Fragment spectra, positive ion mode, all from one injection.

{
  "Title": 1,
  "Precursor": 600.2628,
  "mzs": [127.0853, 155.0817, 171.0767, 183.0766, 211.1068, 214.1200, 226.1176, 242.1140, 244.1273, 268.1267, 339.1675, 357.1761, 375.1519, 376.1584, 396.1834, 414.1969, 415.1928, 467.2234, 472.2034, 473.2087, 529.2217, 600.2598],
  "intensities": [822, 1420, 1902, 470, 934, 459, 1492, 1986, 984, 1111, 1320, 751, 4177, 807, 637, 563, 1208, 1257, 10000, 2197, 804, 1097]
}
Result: Tentative composition C27H37F3N5O7+. (p = 0.58). Retention 100 s.
Annotated peaks: 127.0853 = C6H11N2O+ | 244.1273 = C10H18N3O4+ | 600.2598 = C27H37F3N5O7+ precursor

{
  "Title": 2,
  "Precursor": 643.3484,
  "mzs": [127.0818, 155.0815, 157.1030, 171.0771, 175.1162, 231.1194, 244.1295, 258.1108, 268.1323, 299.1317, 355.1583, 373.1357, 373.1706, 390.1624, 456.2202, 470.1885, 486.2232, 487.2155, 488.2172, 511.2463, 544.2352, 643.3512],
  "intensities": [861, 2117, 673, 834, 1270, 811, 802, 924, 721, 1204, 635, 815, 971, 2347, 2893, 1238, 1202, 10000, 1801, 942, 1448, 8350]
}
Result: Tentative composition C26H47N10O9+. (p = 0.77). Retention 120 s.
Annotated peaks: 155.0815 = C7H11N2O2+ | 231.1194 = C7H15N6O3+ | 258.1108 = C15H16NO3+ | 268.1323 = C17H18NO2+ | 373.1706 = C15H25N4O7+ | 470.1885 = C19H28N5O9+ | 511.2463 = C22H35N6O8+ | 544.2352 = C19H32N10O9+• | 643.3512 = C26H47N10O9+ precursor

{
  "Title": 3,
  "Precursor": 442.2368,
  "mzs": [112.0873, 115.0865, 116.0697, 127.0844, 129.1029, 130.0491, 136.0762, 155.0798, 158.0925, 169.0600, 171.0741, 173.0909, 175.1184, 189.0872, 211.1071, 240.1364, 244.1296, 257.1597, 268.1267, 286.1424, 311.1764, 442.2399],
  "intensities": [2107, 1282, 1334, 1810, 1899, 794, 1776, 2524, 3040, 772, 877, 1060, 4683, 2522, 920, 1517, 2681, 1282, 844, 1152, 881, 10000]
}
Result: By mass alone: 173.0909 C7H13N2O3+, 169.0600 C7H9N2O3+, 130.0491 C5H8NO3+, 116.0697 C5H10NO2+, 115.0865 C5H11N2O+. Retention 122 s.

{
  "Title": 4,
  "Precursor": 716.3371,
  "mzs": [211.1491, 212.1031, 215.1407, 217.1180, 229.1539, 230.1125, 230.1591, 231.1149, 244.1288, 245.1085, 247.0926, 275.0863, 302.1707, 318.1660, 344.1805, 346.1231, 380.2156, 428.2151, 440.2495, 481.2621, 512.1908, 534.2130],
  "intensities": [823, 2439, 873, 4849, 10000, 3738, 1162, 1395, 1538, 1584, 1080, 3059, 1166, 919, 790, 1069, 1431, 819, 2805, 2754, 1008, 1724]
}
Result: Unassigned. Retention 358 s.

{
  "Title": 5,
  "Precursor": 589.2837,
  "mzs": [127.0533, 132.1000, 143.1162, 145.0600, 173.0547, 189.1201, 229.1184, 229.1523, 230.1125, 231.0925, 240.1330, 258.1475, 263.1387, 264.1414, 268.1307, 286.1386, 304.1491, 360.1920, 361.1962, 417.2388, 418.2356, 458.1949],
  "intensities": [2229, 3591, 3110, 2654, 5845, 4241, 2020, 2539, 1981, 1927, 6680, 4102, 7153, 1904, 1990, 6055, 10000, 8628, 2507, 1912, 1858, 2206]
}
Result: By mass alone: 173.0547 C6H9N2O4+, 145.0600 C5H9N2O3+, 127.0533 C10H7+. Retention 375 s.

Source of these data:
Species: Cutibacterium acnes
Mass spectrometer: maXis
Strain: KPA171202
Medium: BHI liquid medium
Material: culture supernatant XAD16 extract
Treatment: monoculture
Setting: anaerobic culture
Method: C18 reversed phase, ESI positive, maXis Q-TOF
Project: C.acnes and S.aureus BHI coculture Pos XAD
